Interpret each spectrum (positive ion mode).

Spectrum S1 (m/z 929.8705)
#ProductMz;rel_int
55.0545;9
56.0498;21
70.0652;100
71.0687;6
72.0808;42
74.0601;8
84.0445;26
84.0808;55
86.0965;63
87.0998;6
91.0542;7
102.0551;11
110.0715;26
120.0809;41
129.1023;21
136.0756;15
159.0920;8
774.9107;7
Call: Fragments with one fitting formula: 159.0920 C10H11N2+, 136.0756 C8H10NO+, 110.0715 C5H8N3+, 102.0551 C4H8NO2+, 91.0542 C7H7+, 86.0965 C5H12N+, 84.0808 C5H10N+, 84.0445 C4H6NO+, 74.0601 C3H8NO+, 72.0808 C4H10N+, 70.0652 C4H8N+, 56.0498 C3H6N+, 55.0545 C4H7+. Possible markers: 136.0756 (tyrosine immonium), 110.0715 (histidine immonium), 86.0965 (leucine or isoleucine immonium). Eluted at 5.3 min.

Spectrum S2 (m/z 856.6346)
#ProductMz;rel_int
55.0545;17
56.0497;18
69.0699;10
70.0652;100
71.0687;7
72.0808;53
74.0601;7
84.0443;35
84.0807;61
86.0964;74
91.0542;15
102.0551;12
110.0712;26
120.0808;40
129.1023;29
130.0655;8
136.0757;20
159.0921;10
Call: Fragments with one fitting formula: 159.0921 C10H11N2+, 136.0757 C8H10NO+, 130.0655 C9H8N+, 110.0712 C5H8N3+, 102.0551 C4H8NO2+, 91.0542 C7H7+, 86.0964 C5H12N+, 84.0807 C5H10N+, 84.0443 C4H6NO+, 74.0601 C3H8NO+, 72.0808 C4H10N+, 70.0652 C4H8N+, 69.0699 C5H9+, 56.0497 C3H6N+, 55.0545 C4H7+. Possible markers: 136.0757 (tyrosine immonium), 110.0712 (histidine immonium), 86.0964 (leucine or isoleucine immonium). Eluted at 5.3 min.

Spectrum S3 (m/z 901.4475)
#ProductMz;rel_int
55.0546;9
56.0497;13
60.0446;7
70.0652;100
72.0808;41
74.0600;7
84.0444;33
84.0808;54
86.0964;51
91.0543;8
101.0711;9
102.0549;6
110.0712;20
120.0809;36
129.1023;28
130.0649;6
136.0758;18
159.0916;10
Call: Fragments with one fitting formula: 159.0916 C10H11N2+, 136.0758 C8H10NO+, 130.0649 C9H8N+, 110.0712 C5H8N3+, 102.0549 C4H8NO2+, 101.0711 C4H9N2O+, 91.0543 C7H7+, 86.0964 C5H12N+, 84.0808 C5H10N+, 84.0444 C4H6NO+, 74.0600 C3H8NO+, 72.0808 C4H10N+, 70.0652 C4H8N+, 60.0446 C2H6NO+, 56.0497 C3H6N+, 55.0546 C4H7+. Possible markers: 136.0758 (tyrosine immonium), 110.0712 (histidine immonium), 86.0964 (leucine or isoleucine immonium). Eluted at 5.3 min.

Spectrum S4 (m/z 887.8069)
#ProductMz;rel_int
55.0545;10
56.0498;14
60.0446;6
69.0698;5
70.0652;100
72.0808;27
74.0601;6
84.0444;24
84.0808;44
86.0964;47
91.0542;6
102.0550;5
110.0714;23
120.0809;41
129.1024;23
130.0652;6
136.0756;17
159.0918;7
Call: Fragments with one fitting formula: 159.0918 C10H11N2+, 136.0756 C8H10NO+, 130.0652 C9H8N+, 110.0714 C5H8N3+, 102.0550 C4H8NO2+, 91.0542 C7H7+, 86.0964 C5H12N+, 84.0808 C5H10N+, 84.0444 C4H6NO+, 74.0601 C3H8NO+, 72.0808 C4H10N+, 70.0652 C4H8N+, 69.0698 C5H9+, 60.0446 C2H6NO+, 56.0498 C3H6N+, 55.0545 C4H7+. Possible markers: 136.0756 (tyrosine immonium), 110.0714 (histidine immonium), 86.0964 (leucine or isoleucine immonium). Eluted at 5.3 min.

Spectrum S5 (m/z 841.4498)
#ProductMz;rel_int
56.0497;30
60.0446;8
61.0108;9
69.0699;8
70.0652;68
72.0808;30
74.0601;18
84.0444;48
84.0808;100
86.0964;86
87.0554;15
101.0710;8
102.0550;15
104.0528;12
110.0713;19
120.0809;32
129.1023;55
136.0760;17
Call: Fragments with one fitting formula: 136.0760 C8H10NO+, 110.0713 C5H8N3+, 102.0550 C4H8NO2+, 101.0710 C4H9N2O+, 87.0554 C3H7N2O+, 86.0964 C5H12N+, 84.0808 C5H10N+, 84.0444 C4H6NO+, 74.0601 C3H8NO+, 72.0808 C4H10N+, 70.0652 C4H8N+, 69.0699 C5H9+, 60.0446 C2H6NO+, 56.0497 C3H6N+. Possible markers: 136.0760 (tyrosine immonium), 110.0713 (histidine immonium), 86.0964 (leucine or isoleucine immonium). Eluted at 5.3 min.

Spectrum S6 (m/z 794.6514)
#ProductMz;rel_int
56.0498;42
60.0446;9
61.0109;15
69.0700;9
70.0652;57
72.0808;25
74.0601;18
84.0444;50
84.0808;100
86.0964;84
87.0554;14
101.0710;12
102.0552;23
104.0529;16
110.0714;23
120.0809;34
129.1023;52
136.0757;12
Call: Fragments with one fitting formula: 136.0757 C8H10NO+, 110.0714 C5H8N3+, 102.0552 C4H8NO2+, 101.0710 C4H9N2O+, 87.0554 C3H7N2O+, 86.0964 C5H12N+, 84.0808 C5H10N+, 84.0444 C4H6NO+, 74.0601 C3H8NO+, 72.0808 C4H10N+, 70.0652 C4H8N+, 69.0700 C5H9+, 60.0446 C2H6NO+, 56.0498 C3H6N+. Possible markers: 110.0714 (histidine immonium), 86.0964 (leucine or isoleucine immonium), 84.0808 (lysine or pipecolate immonium). Eluted at 5.4 min.

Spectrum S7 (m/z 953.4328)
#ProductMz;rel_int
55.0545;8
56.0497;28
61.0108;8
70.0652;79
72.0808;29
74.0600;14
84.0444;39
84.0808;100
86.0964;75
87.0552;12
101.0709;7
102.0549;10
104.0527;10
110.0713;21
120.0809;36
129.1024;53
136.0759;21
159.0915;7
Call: Fragments with one fitting formula: 159.0915 C10H11N2+, 136.0759 C8H10NO+, 110.0713 C5H8N3+, 102.0549 C4H8NO2+, 101.0709 C4H9N2O+, 87.0552 C3H7N2O+, 86.0964 C5H12N+, 84.0808 C5H10N+, 84.0444 C4H6NO+, 74.0600 C3H8NO+, 72.0808 C4H10N+, 70.0652 C4H8N+, 56.0497 C3H6N+, 55.0545 C4H7+. Possible markers: 136.0759 (tyrosine immonium), 110.0713 (histidine immonium), 86.0964 (leucine or isoleucine immonium). Eluted at 5.4 min.

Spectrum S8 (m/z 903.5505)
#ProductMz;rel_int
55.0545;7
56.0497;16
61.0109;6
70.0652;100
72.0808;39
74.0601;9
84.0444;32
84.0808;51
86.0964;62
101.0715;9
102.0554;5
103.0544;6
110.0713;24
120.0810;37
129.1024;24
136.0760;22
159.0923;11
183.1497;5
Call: Fragments with one fitting formula: 159.0923 C10H11N2+, 136.0760 C8H10NO+, 110.0713 C5H8N3+, 103.0544 C8H7+, 102.0554 C4H8NO2+, 101.0715 C4H9N2O+, 86.0964 C5H12N+, 84.0808 C5H10N+, 84.0444 C4H6NO+, 74.0601 C3H8NO+, 72.0808 C4H10N+, 70.0652 C4H8N+, 56.0497 C3H6N+, 55.0545 C4H7+. Possible markers: 136.0760 (tyrosine immonium), 110.0713 (histidine immonium), 86.0964 (leucine or isoleucine immonium). Eluted at 5.4 min.

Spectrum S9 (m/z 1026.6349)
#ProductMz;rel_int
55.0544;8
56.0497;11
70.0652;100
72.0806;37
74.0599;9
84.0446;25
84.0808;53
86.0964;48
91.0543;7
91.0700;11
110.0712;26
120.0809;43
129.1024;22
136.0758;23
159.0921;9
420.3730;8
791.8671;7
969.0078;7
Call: Fragments with one fitting formula: 159.0921 C10H11N2+, 136.0758 C8H10NO+, 110.0712 C5H8N3+, 91.0543 C7H7+, 86.0964 C5H12N+, 84.0808 C5H10N+, 84.0446 C4H6NO+, 74.0599 C3H8NO+, 72.0806 C4H10N+, 70.0652 C4H8N+, 56.0497 C3H6N+, 55.0544 C4H7+. Possible markers: 136.0758 (tyrosine immonium), 110.0712 (histidine immonium), 86.0964 (leucine or isoleucine immonium). Eluted at 5.4 min.

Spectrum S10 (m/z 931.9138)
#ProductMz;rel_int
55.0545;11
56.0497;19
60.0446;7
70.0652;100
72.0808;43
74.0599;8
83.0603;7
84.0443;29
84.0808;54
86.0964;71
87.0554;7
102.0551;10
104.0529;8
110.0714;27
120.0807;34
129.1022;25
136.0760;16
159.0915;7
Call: Fragments with one fitting formula: 159.0915 C10H11N2+, 136.0760 C8H10NO+, 110.0714 C5H8N3+, 102.0551 C4H8NO2+, 87.0554 C3H7N2O+, 86.0964 C5H12N+, 84.0808 C5H10N+, 84.0443 C4H6NO+, 83.0603 C4H7N2+, 74.0599 C3H8NO+, 72.0808 C4H10N+, 70.0652 C4H8N+, 60.0446 C2H6NO+, 56.0497 C3H6N+, 55.0545 C4H7+. Possible markers: 136.0760 (tyrosine immonium), 110.0714 (histidine immonium), 86.0964 (leucine or isoleucine immonium). Eluted at 5.4 min.

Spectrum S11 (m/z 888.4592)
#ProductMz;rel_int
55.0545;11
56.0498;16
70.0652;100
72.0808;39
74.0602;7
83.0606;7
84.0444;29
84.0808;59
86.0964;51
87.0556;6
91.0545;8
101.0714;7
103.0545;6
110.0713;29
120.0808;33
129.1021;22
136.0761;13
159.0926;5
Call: Fragments with one fitting formula: 136.0761 C8H10NO+, 110.0713 C5H8N3+, 103.0545 C8H7+, 101.0714 C4H9N2O+, 91.0545 C7H7+, 87.0556 C3H7N2O+, 86.0964 C5H12N+, 84.0808 C5H10N+, 84.0444 C4H6NO+, 83.0606 C4H7N2+, 74.0602 C3H8NO+, 72.0808 C4H10N+, 70.0652 C4H8N+, 56.0498 C3H6N+, 55.0545 C4H7+. Possible markers: 110.0713 (histidine immonium), 86.0964 (leucine or isoleucine immonium), 84.0808 (lysine or pipecolate immonium). Eluted at 5.4 min.

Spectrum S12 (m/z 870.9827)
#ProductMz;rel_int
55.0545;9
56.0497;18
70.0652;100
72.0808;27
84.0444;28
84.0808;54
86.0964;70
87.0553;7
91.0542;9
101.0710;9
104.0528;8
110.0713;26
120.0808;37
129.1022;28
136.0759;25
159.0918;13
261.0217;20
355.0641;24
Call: Fragments with one fitting formula: 159.0918 C10H11N2+, 136.0759 C8H10NO+, 110.0713 C5H8N3+, 101.0710 C4H9N2O+, 91.0542 C7H7+, 87.0553 C3H7N2O+, 86.0964 C5H12N+, 84.0808 C5H10N+, 84.0444 C4H6NO+, 72.0808 C4H10N+, 70.0652 C4H8N+, 56.0497 C3H6N+, 55.0545 C4H7+. Possible markers: 136.0759 (tyrosine immonium), 110.0713 (histidine immonium), 86.0964 (leucine or isoleucine immonium). Eluted at 5.4 min.

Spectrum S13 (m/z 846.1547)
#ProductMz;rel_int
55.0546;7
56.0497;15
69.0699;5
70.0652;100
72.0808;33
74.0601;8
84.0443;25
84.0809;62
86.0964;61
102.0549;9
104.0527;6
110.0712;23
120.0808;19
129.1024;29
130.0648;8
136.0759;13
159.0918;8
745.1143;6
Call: Fragments with one fitting formula: 159.0918 C10H11N2+, 136.0759 C8H10NO+, 130.0648 C9H8N+, 110.0712 C5H8N3+, 102.0549 C4H8NO2+, 86.0964 C5H12N+, 84.0809 C5H10N+, 84.0443 C4H6NO+, 74.0601 C3H8NO+, 72.0808 C4H10N+, 70.0652 C4H8N+, 69.0699 C5H9+, 56.0497 C3H6N+, 55.0546 C4H7+. Possible markers: 110.0712 (histidine immonium), 86.0964 (leucine or isoleucine immonium), 84.0809 (lysine or pipecolate immonium). Eluted at 5.4 min.

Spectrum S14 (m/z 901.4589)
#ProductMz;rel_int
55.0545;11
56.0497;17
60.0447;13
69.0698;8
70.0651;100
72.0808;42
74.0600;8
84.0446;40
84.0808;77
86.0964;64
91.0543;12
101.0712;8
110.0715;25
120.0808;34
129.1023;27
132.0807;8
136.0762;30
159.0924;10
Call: Fragments with one fitting formula: 136.0762 C8H10NO+, 132.0807 C9H10N+, 110.0715 C5H8N3+, 101.0712 C4H9N2O+, 91.0543 C7H7+, 86.0964 C5H12N+, 84.0808 C5H10N+, 84.0446 C4H6NO+, 74.0600 C3H8NO+, 72.0808 C4H10N+, 70.0651 C4H8N+, 69.0698 C5H9+, 60.0447 C2H6NO+, 56.0497 C3H6N+, 55.0545 C4H7+. Possible markers: 136.0762 (tyrosine immonium), 110.0715 (histidine immonium), 86.0964 (leucine or isoleucine immonium). Eluted at 5.4 min.

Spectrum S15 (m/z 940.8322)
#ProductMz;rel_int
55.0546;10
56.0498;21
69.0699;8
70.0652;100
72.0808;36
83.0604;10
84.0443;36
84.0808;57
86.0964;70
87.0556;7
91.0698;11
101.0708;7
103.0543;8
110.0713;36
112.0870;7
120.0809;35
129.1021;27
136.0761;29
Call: Ion formula probably C60H110NO6+. Eluted at 5.4 min.
Annotated peaks: 55.0546 C4H7+; 56.0498 C3H6N+; 69.0699 C5H9+; 70.0652 C4H8N+; 72.0808 C4H10N+; 84.0443 C4H6NO+; 84.0808 C5H10N+; 86.0964 C5H12N+; 103.0543 C8H7+; 136.0761 C8H10NO+

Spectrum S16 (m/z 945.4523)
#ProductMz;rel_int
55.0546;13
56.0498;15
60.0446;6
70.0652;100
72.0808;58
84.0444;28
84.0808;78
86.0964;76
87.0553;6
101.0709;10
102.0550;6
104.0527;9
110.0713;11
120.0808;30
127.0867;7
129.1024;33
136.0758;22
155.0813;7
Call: Fragments with one fitting formula: 155.0813 C7H11N2O2+, 136.0758 C8H10NO+, 127.0867 C6H11N2O+, 110.0713 C5H8N3+, 102.0550 C4H8NO2+, 101.0709 C4H9N2O+, 87.0553 C3H7N2O+, 86.0964 C5H12N+, 84.0808 C5H10N+, 84.0444 C4H6NO+, 72.0808 C4H10N+, 70.0652 C4H8N+, 60.0446 C2H6NO+, 56.0498 C3H6N+, 55.0546 C4H7+. Possible markers: 136.0758 (tyrosine immonium), 86.0964 (leucine or isoleucine immonium), 84.0808 (lysine or pipecolate immonium). Eluted at 5.4 min.

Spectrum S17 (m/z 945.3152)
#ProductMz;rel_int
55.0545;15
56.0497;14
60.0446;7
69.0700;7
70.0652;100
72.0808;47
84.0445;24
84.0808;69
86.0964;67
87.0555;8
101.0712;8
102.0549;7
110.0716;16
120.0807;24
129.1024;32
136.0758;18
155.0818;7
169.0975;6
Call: Fragments with one fitting formula: 169.0975 C8H13N2O2+, 155.0818 C7H11N2O2+, 136.0758 C8H10NO+, 110.0716 C5H8N3+, 102.0549 C4H8NO2+, 101.0712 C4H9N2O+, 87.0555 C3H7N2O+, 86.0964 C5H12N+, 84.0808 C5H10N+, 84.0445 C4H6NO+, 72.0808 C4H10N+, 70.0652 C4H8N+, 69.0700 C5H9+, 60.0446 C2H6NO+, 56.0497 C3H6N+, 55.0545 C4H7+. Possible markers: 136.0758 (tyrosine immonium), 110.0716 (histidine immonium), 86.0964 (leucine or isoleucine immonium). Eluted at 5.4 min.

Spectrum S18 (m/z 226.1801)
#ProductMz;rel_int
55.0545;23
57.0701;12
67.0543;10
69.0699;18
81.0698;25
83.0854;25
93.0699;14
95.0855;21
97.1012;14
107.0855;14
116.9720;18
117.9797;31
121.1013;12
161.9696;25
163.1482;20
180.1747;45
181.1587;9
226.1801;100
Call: Ion formula probably C13H24NO2+. Eluted at 5.5 min.
Possible structures for C13H25NO3 [M+H-H2O]+ (probability): 13-amino-13-oxotridecanoic acid, NC(=O)CCCCCCCCCCCC(=O)O (in silico): 11%; something else: 89%
Annotated peaks: 55.0545 C4H7+; 57.0701 C4H9+; 67.0543 C5H7+; 69.0699 C5H9+; 81.0698 C6H9+; 83.0854 C6H11+; 93.0699 C7H9+; 95.0855 C7H11+; 97.1012 C7H13+; 107.0855 C8H11+; 121.1013 C9H13+; 163.1482 C12H19+; 180.1747 C12H22N+; 181.1587 C12H21O+; 226.1801 C13H24NO2+ (precursor)

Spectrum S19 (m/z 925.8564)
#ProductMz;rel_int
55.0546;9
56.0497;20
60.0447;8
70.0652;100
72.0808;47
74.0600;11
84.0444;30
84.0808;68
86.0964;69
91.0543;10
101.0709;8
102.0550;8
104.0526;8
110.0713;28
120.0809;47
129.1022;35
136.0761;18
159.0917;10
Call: Fragments with one fitting formula: 159.0917 C10H11N2+, 136.0761 C8H10NO+, 110.0713 C5H8N3+, 102.0550 C4H8NO2+, 101.0709 C4H9N2O+, 91.0543 C7H7+, 86.0964 C5H12N+, 84.0808 C5H10N+, 84.0444 C4H6NO+, 74.0600 C3H8NO+, 72.0808 C4H10N+, 70.0652 C4H8N+, 60.0447 C2H6NO+, 56.0497 C3H6N+, 55.0546 C4H7+. Possible markers: 136.0761 (tyrosine immonium), 110.0713 (histidine immonium), 86.0964 (leucine or isoleucine immonium). Eluted at 5.5 min.

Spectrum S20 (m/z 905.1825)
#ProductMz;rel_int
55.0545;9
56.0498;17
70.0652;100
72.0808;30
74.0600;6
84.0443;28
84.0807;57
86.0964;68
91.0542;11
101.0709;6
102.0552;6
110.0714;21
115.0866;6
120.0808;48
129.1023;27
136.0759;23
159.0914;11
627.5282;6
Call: Fragments with one fitting formula: 159.0914 C10H11N2+, 136.0759 C8H10NO+, 115.0866 C5H11N2O+, 110.0714 C5H8N3+, 102.0552 C4H8NO2+, 101.0709 C4H9N2O+, 91.0542 C7H7+, 86.0964 C5H12N+, 84.0807 C5H10N+, 84.0443 C4H6NO+, 74.0600 C3H8NO+, 72.0808 C4H10N+, 70.0652 C4H8N+, 56.0498 C3H6N+, 55.0545 C4H7+. Possible markers: 136.0759 (tyrosine immonium), 110.0714 (histidine immonium), 86.0964 (leucine or isoleucine immonium). Eluted at 5.5 min.

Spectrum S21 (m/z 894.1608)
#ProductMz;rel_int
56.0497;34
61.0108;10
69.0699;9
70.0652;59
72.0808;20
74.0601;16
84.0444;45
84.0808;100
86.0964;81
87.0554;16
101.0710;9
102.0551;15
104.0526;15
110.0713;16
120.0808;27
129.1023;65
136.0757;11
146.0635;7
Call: Fragments with one fitting formula: 136.0757 C8H10NO+, 110.0713 C5H8N3+, 102.0551 C4H8NO2+, 101.0710 C4H9N2O+, 87.0554 C3H7N2O+, 86.0964 C5H12N+, 84.0808 C5H10N+, 84.0444 C4H6NO+, 74.0601 C3H8NO+, 72.0808 C4H10N+, 70.0652 C4H8N+, 69.0699 C5H9+, 56.0497 C3H6N+. Possible markers: 110.0713 (histidine immonium), 86.0964 (leucine or isoleucine immonium), 84.0808 (lysine or pipecolate immonium). Eluted at 5.5 min.

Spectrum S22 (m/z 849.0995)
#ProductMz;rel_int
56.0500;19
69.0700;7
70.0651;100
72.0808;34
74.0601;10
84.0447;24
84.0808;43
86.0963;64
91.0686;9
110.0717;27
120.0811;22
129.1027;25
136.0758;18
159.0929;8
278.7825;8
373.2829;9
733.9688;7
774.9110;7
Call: Fragments with one fitting formula: 136.0758 C8H10NO+, 86.0963 C5H12N+, 84.0808 C5H10N+, 84.0447 C4H6NO+, 74.0601 C3H8NO+, 72.0808 C4H10N+, 70.0651 C4H8N+, 69.0700 C5H9+, 56.0500 C3H6N+. Possible markers: 136.0758 (tyrosine immonium), 86.0963 (leucine or isoleucine immonium), 84.0808 (lysine or pipecolate immonium). Eluted at 5.5 min.

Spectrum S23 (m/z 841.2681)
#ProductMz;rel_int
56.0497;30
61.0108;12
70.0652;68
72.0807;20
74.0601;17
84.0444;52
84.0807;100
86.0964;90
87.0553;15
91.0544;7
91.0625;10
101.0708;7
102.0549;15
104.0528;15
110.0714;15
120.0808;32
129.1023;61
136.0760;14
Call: Fragments with one fitting formula: 136.0760 C8H10NO+, 110.0714 C5H8N3+, 102.0549 C4H8NO2+, 101.0708 C4H9N2O+, 91.0544 C7H7+, 87.0553 C3H7N2O+, 86.0964 C5H12N+, 84.0807 C5H10N+, 84.0444 C4H6NO+, 74.0601 C3H8NO+, 72.0807 C4H10N+, 70.0652 C4H8N+, 56.0497 C3H6N+. Possible markers: 110.0714 (histidine immonium), 86.0964 (leucine or isoleucine immonium), 84.0807 (lysine or pipecolate immonium). Eluted at 5.5 min.

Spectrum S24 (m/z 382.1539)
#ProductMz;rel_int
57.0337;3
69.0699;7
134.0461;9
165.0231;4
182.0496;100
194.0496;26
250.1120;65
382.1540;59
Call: [M+H]+ of C16H23N5O4S, probably CSc1nc(NCC=C(C)C)c2ncn(C3OC(CO)C(O)C3O)c2n1. Likely class: Purine nucleosides. Eluted at 5.5 min.
Possible structures for C16H23N5O4S [M+H]+ (probability): CSc1nc(NCC=C(C)C)c2ncn(C3OC(CO)C(O)C3O)c2n1: 78%; something else: 22%
Annotated peaks: 69.0699 C5H9+; 134.0461 C5H4N5+; 182.0496 C6H8N5S+; 194.0496 C7H8N5S+; 250.1120 C11H16N5S+; 382.1540 C16H24N5O4S+ (precursor)

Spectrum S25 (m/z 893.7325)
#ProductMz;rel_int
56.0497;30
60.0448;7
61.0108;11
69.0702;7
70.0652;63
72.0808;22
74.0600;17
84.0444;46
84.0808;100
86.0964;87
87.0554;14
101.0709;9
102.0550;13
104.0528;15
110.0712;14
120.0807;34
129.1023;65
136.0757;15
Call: Fragments with one fitting formula: 136.0757 C8H10NO+, 110.0712 C5H8N3+, 102.0550 C4H8NO2+, 101.0709 C4H9N2O+, 87.0554 C3H7N2O+, 86.0964 C5H12N+, 84.0808 C5H10N+, 84.0444 C4H6NO+, 74.0600 C3H8NO+, 72.0808 C4H10N+, 70.0652 C4H8N+, 69.0702 C5H9+, 60.0448 C2H6NO+, 56.0497 C3H6N+. Possible markers: 86.0964 (leucine or isoleucine immonium), 84.0808 (lysine or pipecolate immonium), 84.0444 (glutamate or glutamine fragment). Eluted at 5.5 min.

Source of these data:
Sample origin: Mus musculus
Instrument: Q Exactive
Extract: 70% methanol
Material: liver
Data set: BAAT knockout mouse metabolome
Accession: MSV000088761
